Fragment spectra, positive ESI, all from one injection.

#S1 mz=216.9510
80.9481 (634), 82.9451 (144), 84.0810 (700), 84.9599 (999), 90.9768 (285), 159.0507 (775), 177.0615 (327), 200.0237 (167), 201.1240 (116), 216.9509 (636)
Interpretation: Reads as inorganic or metal-containing ion. This scan alone may not settle the call. (p = 0.78). Eluted at 13 s.

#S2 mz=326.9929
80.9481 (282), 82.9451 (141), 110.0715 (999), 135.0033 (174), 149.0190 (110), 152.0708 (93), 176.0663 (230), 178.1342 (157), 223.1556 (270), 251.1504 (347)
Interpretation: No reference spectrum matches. Formula: undetermined. Low-mass fragments fit 110.0715 C5H8N3+. Eluted at 21 s.

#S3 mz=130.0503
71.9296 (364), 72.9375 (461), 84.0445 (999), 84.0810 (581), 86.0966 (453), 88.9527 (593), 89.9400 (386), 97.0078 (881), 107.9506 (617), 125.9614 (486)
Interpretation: Likely formula C5H7NO3 ([M+H]+, ion C5H8NO3+). Much of the strong signal is not assigned to this ion. Eluted at 49 s.

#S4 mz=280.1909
82.9450 (117), 84.0446 (425, C4H6NO+ (C12H20O2 lost)), 107.0491 (359, C7H7O+ (C9H19NO2 lost)), 121.0649 (207, C8H9O+ (C8H17NO2 lost)), 124.0872 (130), 170.0450 (999), 204.0439 (201), 213.1283 (140, C15H17O+ (CH9NO2 lost)), 262.1802 (209, C16H24NO2+ (H2O lost)), 280.1903 (425, C16H26NO3+ precursor)
Interpretation: Ion formula probably C16H26NO3+. (p = 0.76). Eluted at 145 s.

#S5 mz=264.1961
91.8903 (70), 121.0651 (569, C8H9O+ (C8H17NO lost)), 128.9537 (126), 147.0807 (289, C10H11O+ (C6H15NO lost)), 173.0964 (159), 215.1433 (604, C15H19O+ (CH7NO lost)), 216.1458 (69), 246.1853 (999, C16H24NO+ (H2O lost)), 247.1890 (253), 264.1961 (386, C16H26NO2+ precursor)
Interpretation: Tentatively N-Desmethylvenlafaxine, CNCC(c1ccc(OC)cc1)C1(O)CCCCC1 (C16H25NO2, [M+H]+). (p = 0.64). Eluted at 179 s.
Possible structures for C16H25NO2 [M+H]+ (probability): N-Desmethylvenlafaxine, CNCC(c1ccc(OC)cc1)C1(O)CCCCC1: 0.64 | something else: 0.36
